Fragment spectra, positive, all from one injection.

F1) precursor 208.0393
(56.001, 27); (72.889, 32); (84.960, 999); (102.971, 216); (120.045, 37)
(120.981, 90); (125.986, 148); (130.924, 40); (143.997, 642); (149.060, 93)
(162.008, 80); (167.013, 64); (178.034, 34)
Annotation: Reads as calcium adduct ion (CaC7H10N3O2+). Eluted at 305 s.

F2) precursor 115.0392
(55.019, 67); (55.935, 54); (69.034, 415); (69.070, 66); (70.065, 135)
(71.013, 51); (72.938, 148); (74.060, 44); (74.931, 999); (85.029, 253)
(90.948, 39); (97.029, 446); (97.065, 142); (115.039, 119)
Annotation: Mass differences fit H2O to 97.029, CH2O to 85.029, CH2O2 to 69.034. Fragments with one fitting formula: 97.029 C5H5O2+, 85.029 C4H5O2+, 71.013 C3H3O2+, 69.034 C4H5O+, 55.019 C3H3O+. No confident formula. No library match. Eluted at 305 s.

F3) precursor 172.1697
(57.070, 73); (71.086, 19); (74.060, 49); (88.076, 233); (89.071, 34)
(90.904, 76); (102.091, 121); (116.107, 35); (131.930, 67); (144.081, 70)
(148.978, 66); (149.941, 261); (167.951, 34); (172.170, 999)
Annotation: Likely formula C10H21NO ([M+H]+, ion C10H22NO+). Eluted at 305 s.

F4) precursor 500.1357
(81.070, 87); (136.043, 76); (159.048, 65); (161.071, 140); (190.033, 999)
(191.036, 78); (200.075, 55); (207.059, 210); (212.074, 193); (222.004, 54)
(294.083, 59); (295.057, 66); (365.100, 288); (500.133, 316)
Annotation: Likely formula C21H29N3O5S3 ([M+H]+, ion C21H30N3O5S3+). Eluted at 306 s.
Peak assignments: 81.070 C6H9+; 136.043 C4H10NO2S+; 159.048 C7H11O2S+; 161.071 C9H9N2O+; 190.033 C10H8NOS+; 207.059 C10H11N2OS+; 212.074 C10H14NO2S+; 222.004 C10H8NOS2+; 294.083 C11H20NO4S2+; 295.057 C13H15N2O2S2+; 365.100 C17H21N2O3S2+; 500.133 precursor

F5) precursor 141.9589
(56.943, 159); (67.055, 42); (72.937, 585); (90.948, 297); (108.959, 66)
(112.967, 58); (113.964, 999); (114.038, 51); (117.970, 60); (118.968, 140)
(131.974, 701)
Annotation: Reads as inorganic or metal-containing ion. Eluted at 306 s.

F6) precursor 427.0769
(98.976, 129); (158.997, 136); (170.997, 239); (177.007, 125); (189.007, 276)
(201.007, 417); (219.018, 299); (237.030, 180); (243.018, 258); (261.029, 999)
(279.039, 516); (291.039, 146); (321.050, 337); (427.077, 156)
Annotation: Formula candidates: C11H25O13P2+ (93% of fragment height). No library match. Eluted at 309 s.

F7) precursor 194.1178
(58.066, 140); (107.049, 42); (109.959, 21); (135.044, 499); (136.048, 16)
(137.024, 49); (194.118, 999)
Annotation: Likely formula C11H16NO2 ([M]+, ion C11H16NO2+). Eluted at 311 s.
Peak assignments: 58.066 C3H8N+; 107.049 C7H7O+ (C4H9NO lost); 135.044 C8H7O2+ (C3H9N lost); 194.118 precursor
Ranked candidates for C11H16NO2 [M]+: (4-carboxyphenyl)methyl-trimethylazanium, C[N+](C)(C)Cc1ccc(C(=O)O)cc1 (0.55); (3-carboxyphenyl)methyl-trimethylazanium, C[N+](C)(C)Cc1cccc(C(=O)O)c1 (0.06); other (0.39)

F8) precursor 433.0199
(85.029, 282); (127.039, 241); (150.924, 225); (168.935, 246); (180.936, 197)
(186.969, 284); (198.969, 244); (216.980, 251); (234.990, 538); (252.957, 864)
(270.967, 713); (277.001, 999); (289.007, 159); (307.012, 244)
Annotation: Mass differences fit C6H10O5 to 270.967, C6H12O6 to 252.957. Fragments with one fitting formula: 127.039 C6H7O3+, 85.029 C4H5O2+. No confident formula. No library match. Eluted at 317 s.

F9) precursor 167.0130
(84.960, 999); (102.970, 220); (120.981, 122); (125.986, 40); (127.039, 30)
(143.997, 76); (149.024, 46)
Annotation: Reads as inorganic or metal-containing ion. Eluted at 318 s.

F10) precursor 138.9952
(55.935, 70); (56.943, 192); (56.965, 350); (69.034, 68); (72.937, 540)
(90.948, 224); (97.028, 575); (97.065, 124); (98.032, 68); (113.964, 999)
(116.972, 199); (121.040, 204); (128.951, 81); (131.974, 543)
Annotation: Reads as iron adduct ion (FeC4H7N2+). Eluted at 323 s.

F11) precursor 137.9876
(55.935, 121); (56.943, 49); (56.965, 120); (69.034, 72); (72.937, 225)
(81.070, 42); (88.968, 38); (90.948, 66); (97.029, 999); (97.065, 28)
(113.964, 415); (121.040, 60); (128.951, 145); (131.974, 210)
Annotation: Reads as inorganic or metal-containing ion. Eluted at 327 s.

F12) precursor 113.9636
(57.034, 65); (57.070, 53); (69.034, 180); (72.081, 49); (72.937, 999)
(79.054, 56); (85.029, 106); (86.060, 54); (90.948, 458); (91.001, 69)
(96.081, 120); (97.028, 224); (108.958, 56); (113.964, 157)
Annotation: Reads as iron adduct ion (FeC2H4NO+). Eluted at 327 s.

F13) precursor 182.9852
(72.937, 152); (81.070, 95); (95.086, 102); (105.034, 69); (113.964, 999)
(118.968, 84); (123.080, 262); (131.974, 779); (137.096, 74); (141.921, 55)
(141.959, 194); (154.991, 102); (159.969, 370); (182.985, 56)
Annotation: Reads as inorganic or metal-containing ion. Eluted at 329 s.

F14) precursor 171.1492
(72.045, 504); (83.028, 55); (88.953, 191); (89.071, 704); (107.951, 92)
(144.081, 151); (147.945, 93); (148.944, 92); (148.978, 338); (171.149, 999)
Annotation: [M+H]+ of C9H18N2O, probably 3-Cyclohexyl-1,1-dimethylurea, CN(C)C(=O)NC1CCCCC1. Eluted at 329 s.
Peak assignments: 72.045 C3H6NO+ (C6H13N lost); 89.071 C3H9N2O+ (C6H10 lost); 171.149 precursor
Ranked candidates for C9H18N2O [M+H]+: 3-Cyclohexyl-1,1-dimethylurea, CN(C)C(=O)NC1CCCCC1 (0.71); other (0.29)

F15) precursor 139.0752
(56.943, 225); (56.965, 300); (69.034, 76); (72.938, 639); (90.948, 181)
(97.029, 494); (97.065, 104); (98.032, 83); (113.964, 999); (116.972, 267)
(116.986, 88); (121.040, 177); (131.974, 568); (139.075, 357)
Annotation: Likely formula C8H10O2 ([M+H]+, ion C8H11O2+). Some main peaks are unassigned, so the spectrum may be mixed. Eluted at 330 s.

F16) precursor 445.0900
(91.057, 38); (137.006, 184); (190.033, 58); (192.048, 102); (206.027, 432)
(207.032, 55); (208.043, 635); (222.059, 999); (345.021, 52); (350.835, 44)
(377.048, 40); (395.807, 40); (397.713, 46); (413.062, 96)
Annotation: Best ion formula, uncertain: C21H21N2O5S2+. Eluted at 331 s.
Peak assignments: 137.006 C7H5OS+; 190.033 C10H8NOS+; 192.048 C10H10NOS+; 206.027 C10H8NO2S+; 208.043 C10H10NO2S+; 222.059 C11H12NO2S+; 413.062 C20H17N2O4S2+ (CH4O lost)

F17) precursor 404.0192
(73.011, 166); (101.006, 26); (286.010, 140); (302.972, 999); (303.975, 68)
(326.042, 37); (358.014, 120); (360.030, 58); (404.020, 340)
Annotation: Likely formula C17H13N3O3S3 ([M+H]+, ion C17H14N3O3S3+). Eluted at 333 s.
Peak assignments: 73.011 C3H5S+; 286.010 C13H8N3OS2+; 302.972 C13H7N2OS3+; 358.014 C16H12N3OS3+ (CH2O2 lost); 360.030 C16H14N3OS3+ (CO2 lost); 404.020 precursor
Ranked candidates for C17H13N3O3S3 [M+H]+: CC1(C(=O)O)CSC(c2csc(-c3csc(-c4ccccc4O)n3)n2)=N1 (in silico) (0.15); other (0.85)

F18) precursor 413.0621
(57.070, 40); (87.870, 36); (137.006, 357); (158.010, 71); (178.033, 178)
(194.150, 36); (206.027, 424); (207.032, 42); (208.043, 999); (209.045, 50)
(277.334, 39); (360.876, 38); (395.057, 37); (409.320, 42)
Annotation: Reads as iron adduct ion (FeC12H23NO11+). Eluted at 334 s.

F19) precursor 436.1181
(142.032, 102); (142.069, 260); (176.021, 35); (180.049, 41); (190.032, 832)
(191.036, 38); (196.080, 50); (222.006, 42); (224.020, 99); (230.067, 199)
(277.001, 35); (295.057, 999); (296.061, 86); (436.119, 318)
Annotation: Likely formula C20H25N3O2S3 ([M+H]+, ion C20H26N3O2S3+). Eluted at 335 s.
Peak assignments: 142.032 C6H8NOS+; 142.069 C7H12NS+; 180.049 C9H10NOS+; 190.032 C10H8NOS+; 196.080 C10H14NOS+; 224.020 C10H10NOS2+; 230.067 C10H16NOS2+; 295.057 C13H15N2O2S2+; 436.119 precursor
Ranked candidates for C20H25N3O2S3 [M+H]+: C=CC1(C)CSC(CC(O)C2CSC(C3CSC(c4ccccc4O)=N3)N2)=N1 (in silico) (0.13); C=C1CSC(C(C)(C)C(O)C2CSC(C3CSC(c4ccccc4O)=N3)N2)=N1 (in silico) (0.05); other (0.82)

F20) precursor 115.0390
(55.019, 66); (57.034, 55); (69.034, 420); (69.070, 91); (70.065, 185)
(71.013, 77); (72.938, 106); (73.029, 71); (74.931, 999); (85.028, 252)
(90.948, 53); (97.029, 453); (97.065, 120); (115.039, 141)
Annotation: Mass differences fit H2O to 97.029, CH2O to 85.028, CH2O2 to 69.034. Fragments with one fitting formula: 97.029 C5H5O2+, 85.028 C4H5O2+, 73.029 C3H5O2+, 71.013 C3H3O2+, 69.034 C4H5O+, 57.034 C3H5O+, 55.019 C3H3O+. No confident formula. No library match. Eluted at 336 s.

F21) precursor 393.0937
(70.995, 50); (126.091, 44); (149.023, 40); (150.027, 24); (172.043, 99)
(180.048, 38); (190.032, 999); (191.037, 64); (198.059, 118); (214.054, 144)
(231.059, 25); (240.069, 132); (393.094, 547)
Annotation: Formula candidates: C18H21N2O4S2+ (91% of fragment height). Top candidate: [M+H]+ of C18H20N2O4S2. Under C18H21N2O4S2+: fragments: 240.069 C11H14NO3S+, 214.054 C9H12NO3S+, 198.059 C9H12NO2S+, 190.032 C10H8NOS+, 172.043 C7H10NO2S+, 149.023 C8H5O3+, 126.091 C7H12NO+, 70.995 C3H3S+. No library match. Eluted at 338 s.

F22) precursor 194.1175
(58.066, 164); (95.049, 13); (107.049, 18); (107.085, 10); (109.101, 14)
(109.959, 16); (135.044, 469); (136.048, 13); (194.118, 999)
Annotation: Likely formula C11H16NO2 ([M]+, ion C11H16NO2+). Eluted at 342 s.
Peak assignments: 58.066 C3H8N+; 135.044 C8H7O2+ (C3H9N lost); 194.118 precursor
Ranked candidates for C11H16NO2 [M]+: (4-carboxyphenyl)methyl-trimethylazanium, C[N+](C)(C)Cc1ccc(C(=O)O)cc1 (0.55); (3-carboxyphenyl)methyl-trimethylazanium, C[N+](C)(C)Cc1cccc(C(=O)O)c1 (0.06); other (0.39)

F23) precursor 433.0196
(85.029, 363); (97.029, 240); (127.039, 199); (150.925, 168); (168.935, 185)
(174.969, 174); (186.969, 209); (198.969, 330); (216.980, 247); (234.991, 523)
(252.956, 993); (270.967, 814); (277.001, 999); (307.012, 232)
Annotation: Mass differences fit C6H10O5 to 270.967, C6H12O6 to 252.956. Fragments with one fitting formula: 127.039 C6H7O3+, 97.029 C5H5O2+, 85.029 C4H5O2+. No confident formula. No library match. Eluted at 347 s.

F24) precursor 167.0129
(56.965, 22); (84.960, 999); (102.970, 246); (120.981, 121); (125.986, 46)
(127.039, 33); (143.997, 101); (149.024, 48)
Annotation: Reads as inorganic or metal-containing ion. Eluted at 348 s.

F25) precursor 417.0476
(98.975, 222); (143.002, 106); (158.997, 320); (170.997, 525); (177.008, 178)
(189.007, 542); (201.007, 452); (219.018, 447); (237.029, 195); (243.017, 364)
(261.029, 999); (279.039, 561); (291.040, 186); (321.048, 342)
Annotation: No confident formula. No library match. Eluted at 349 s.

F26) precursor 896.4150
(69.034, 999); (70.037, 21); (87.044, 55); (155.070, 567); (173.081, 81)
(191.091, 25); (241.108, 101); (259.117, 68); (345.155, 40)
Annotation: [M+NH4]+ of C40H62O21, probably CC(O)CC(=O)OC(C)CC(=O)OC(C)CC(=O)OC(C)CC(=O)OC(C)CC(=O)OC(C)CC(=O)OC(C)CC(=O)OC(C)CC(=O)OC(C)CC(=O)OC(C)CC(=O)O. Likely class: Carboxylic acids and derivatives. Eluted at 352 s.
Peak assignments: 69.034 C4H5O+; 87.044 C4H7O2+; 155.070 C8H11O3+; 173.081 C8H13O4+; 241.108 C12H17O5+; 259.117 C12H19O6+
Ranked candidates for C40H62O21 [M+NH4]+: CC(O)CC(=O)OC(C)CC(=O)OC(C)CC(=O)OC(C)CC(=O)OC(C)CC(=O)OC(C)CC(=O)OC(C)CC(=O)OC(C)CC(=O)OC(C)CC(=O)OC(C)CC(=O)O (0.74); other (0.26)

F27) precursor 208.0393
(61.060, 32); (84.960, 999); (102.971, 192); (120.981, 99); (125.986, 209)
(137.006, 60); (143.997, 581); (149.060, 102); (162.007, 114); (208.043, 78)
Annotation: Reads as calcium adduct ion (CaC7H10N3O2+). Eluted at 354 s.

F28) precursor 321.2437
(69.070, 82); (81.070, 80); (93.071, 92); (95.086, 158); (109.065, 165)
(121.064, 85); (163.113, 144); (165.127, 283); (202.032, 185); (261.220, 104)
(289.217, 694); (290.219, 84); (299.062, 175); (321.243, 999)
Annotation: Best ion formula, uncertain: C20H33O3+. Eluted at 357 s.
Peak assignments: 69.070 C5H9+; 81.070 C6H9+; 93.071 C7H9+; 95.086 C7H11+; 109.065 C7H9O+; 121.064 C8H9O+; 163.113 C11H15O+; 165.127 C11H17O+; 289.217 C19H29O2+ (CH4O lost); 321.243 precursor

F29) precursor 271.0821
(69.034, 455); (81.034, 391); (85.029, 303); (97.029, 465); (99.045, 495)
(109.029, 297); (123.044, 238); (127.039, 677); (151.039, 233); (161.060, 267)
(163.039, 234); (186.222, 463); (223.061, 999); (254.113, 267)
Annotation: Best ion formula, uncertain: C12H15O7+. Eluted at 357 s.
Peak assignments: 69.034 C4H5O+; 81.034 C5H5O+; 85.029 C4H5O2+; 97.029 C5H5O2+; 99.045 C5H7O2+; 109.029 C6H5O2+; 123.044 C7H7O2+; 127.039 C6H7O3+; 151.039 C8H7O3+; 161.060 C10H9O2+; 163.039 C9H7O3+; 223.061 C11H11O5+ (CH4O2 lost)

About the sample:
Acquired on: Q Exactive
Run type: standard
Treatment: iron added
Title: Cheese culture extracts 20190516
